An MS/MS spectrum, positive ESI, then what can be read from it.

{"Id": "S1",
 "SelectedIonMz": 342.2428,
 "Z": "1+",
 "data": {"81.070": [5, "C6H9+"], "83.086": 3, "95.086": [14, "C7H11+"], "97.101": 2, "104.071": 2, "105.867": 2, "107.086": 3, "109.101": [10, "C8H13+"], "118.086": [100, "C5H12NO2+"], "121.065": 4, "121.901": 2, "123.117": [9, "C9H15+"], "133.102": 2, "135.117": [5, "C10H15+"], "149.096": [5, "C10H13O+"], "163.149": 3, "231.210": 3, "279.231": 3, "289.254": 3, "300.143": 14, "300.195": [4, "C19H26NO2+"], "301.142": 4, "307.263": 24, "310.181": 3, "314.211": [4, "C20H28NO2+"], "324.168": 15, "325.273": 2, "342.244": [59, "C22H32NO2+ precursor"]}}
Interpretation: Best ion formula, uncertain: C22H32NO2+. RT 335 s.
Possible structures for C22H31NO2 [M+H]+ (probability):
  CNC1=CC(=O)C(CC2(C)C(C)CCC3(C)C(C)=CCCC32)=CC1=O 0.14
  CNC1=CC(=O)C=C(CC2(C)C(C)CCC3(C)C(C)=CCCC32)C1=O 0.13
  18-Methylaminoarenarone, C=C1CCCC2C1(C)CCC(C)C2(C)CC1=CC(=O)C=C(NC)C1=O 0.07
  19-Methylaminoarenarone, C=C1CCCC2C1(C)CCC(C)C2(C)CC1=CC(=O)C(NC)=CC1=O 0.06
  none of these 0.60

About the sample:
Source: Homo sapiens
Acquired on: Q Exactive
Study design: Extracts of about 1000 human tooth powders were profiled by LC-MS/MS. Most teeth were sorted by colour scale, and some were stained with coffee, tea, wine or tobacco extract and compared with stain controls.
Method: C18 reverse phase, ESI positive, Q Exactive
Extract: methanol-water (1:1)
Clinical group: no disease reported
Material: tooth powder
Title: phase2 1000 teeth
Tags: Teeth, Stains
